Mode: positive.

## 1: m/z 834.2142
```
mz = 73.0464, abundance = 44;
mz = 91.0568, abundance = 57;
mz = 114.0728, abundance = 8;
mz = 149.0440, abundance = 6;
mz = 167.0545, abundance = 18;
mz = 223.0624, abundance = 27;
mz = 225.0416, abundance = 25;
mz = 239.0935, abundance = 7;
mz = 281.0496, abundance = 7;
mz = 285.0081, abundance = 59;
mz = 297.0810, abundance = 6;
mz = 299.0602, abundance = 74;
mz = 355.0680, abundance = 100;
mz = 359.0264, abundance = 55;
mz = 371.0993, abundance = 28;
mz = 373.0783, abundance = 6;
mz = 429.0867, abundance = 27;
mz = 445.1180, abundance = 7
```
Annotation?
Reads as siloxane background ion. (p = 0.95). RT 862 s.

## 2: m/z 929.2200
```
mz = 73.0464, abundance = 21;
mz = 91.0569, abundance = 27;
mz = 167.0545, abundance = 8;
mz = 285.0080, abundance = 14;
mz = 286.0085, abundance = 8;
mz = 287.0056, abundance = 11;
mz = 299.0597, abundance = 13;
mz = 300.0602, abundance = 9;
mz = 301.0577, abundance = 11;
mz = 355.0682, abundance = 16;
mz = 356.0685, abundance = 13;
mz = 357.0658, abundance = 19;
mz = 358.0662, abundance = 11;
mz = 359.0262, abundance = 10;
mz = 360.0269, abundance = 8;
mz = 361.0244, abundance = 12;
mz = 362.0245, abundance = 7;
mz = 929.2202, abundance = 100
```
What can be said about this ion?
Unassigned. RT 832 s.

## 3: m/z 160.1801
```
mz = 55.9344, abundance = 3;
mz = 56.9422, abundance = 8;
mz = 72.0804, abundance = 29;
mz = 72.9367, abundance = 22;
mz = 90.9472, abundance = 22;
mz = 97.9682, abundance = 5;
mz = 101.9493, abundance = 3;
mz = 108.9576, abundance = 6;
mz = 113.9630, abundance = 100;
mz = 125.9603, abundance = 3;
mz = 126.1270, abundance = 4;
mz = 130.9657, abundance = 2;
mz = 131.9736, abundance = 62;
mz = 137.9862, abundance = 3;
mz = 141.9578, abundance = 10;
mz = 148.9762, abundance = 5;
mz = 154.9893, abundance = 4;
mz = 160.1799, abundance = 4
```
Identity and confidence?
Tentative composition C8H22N3+. The call may need more than this one scan. Some main peaks are unassigned, so the spectrum may be mixed. RT 914 s.

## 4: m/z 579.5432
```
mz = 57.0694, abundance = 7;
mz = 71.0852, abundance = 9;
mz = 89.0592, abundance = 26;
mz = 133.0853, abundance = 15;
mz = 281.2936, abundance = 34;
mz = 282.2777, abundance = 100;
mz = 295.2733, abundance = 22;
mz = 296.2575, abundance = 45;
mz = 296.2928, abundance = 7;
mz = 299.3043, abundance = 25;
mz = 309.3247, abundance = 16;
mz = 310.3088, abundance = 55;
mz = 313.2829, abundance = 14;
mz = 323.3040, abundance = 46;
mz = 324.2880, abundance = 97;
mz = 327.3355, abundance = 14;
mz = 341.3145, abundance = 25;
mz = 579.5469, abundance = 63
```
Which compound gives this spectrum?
Small ions: 133.0853 C6H13O3+, 89.0592 C4H9O2+, 71.0852 C5H11+, 57.0694 C4H9+. Possible markers: 133.0853 (polyethylene glycol unit), 89.0592 (polyethylene glycol unit). RT 798 s.

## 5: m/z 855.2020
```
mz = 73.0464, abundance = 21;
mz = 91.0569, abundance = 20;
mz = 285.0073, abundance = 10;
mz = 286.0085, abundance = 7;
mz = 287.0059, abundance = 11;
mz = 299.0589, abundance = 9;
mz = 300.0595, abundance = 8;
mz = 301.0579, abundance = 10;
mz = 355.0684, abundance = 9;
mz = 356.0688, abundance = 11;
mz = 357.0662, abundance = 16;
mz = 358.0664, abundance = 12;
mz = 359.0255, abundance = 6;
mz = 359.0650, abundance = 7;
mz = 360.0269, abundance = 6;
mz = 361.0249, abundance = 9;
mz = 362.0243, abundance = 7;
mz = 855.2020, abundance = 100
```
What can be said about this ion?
Not annotated. RT 792 s.

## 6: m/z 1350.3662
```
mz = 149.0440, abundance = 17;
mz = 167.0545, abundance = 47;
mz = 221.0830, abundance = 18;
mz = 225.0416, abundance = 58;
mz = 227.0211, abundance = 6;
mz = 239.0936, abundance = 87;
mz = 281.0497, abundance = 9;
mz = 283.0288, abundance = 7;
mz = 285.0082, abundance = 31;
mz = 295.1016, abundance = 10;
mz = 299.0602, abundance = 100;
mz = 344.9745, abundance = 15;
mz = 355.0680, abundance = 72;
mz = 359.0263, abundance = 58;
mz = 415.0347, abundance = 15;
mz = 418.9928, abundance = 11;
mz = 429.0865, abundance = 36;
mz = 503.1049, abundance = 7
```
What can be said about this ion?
Reads as siloxane background ion. (p = 0.95). RT 864 s.

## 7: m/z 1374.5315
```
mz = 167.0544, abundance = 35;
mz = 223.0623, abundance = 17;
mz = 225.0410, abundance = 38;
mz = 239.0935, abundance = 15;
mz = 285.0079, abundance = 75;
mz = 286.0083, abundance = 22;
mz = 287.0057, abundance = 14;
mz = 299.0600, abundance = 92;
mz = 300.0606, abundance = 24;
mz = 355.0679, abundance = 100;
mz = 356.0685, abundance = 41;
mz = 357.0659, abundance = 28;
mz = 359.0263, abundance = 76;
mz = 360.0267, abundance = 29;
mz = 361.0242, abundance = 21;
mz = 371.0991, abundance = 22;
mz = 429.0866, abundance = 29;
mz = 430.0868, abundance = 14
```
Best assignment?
Reads as siloxane background ion. (p = 0.95). RT 807 s.

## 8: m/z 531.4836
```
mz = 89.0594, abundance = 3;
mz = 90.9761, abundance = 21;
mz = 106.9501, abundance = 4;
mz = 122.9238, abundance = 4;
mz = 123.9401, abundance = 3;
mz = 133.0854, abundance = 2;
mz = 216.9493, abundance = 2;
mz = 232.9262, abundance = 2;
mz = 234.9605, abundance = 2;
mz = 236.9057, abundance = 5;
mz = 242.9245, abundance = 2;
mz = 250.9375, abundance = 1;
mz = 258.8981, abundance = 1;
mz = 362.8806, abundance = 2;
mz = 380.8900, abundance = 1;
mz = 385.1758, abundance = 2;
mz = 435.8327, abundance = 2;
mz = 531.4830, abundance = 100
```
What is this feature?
Small ions: 133.0854 C6H13O3+, 89.0594 C4H9O2+. Possible markers: 89.0594 (polyethylene glycol unit). RT 869 s.

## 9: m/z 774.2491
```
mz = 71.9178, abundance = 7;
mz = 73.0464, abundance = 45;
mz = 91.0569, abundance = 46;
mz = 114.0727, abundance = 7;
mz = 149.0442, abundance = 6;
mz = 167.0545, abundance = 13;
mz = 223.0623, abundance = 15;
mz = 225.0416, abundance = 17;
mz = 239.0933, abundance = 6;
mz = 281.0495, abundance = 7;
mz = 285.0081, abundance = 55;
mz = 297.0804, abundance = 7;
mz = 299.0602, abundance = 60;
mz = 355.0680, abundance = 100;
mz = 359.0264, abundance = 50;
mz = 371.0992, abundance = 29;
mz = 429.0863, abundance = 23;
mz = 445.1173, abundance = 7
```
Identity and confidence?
Reads as siloxane background ion. (p = 0.95). RT 863 s.

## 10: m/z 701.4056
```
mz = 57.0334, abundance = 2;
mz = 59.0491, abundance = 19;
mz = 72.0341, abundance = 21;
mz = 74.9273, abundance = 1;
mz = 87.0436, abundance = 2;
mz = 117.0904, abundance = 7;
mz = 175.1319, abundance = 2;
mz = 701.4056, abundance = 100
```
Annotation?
Tentative composition C42H63KO4P+. Another ion of the same compound would help confirm this. RT 843 s.

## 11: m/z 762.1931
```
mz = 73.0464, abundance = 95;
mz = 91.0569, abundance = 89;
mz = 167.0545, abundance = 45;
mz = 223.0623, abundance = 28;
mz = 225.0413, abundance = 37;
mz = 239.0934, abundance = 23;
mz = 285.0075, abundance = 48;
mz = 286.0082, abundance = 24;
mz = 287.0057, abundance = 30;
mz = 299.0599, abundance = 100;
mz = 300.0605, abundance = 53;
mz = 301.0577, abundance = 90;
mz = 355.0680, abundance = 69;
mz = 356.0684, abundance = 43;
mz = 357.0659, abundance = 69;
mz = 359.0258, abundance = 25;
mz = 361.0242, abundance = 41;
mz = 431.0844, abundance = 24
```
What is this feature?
No annotation. RT 814 s.

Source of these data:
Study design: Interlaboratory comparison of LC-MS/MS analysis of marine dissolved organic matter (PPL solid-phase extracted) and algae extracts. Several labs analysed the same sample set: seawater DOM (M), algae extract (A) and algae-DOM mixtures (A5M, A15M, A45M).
Run type: blank
Method: laboratory 30
Title: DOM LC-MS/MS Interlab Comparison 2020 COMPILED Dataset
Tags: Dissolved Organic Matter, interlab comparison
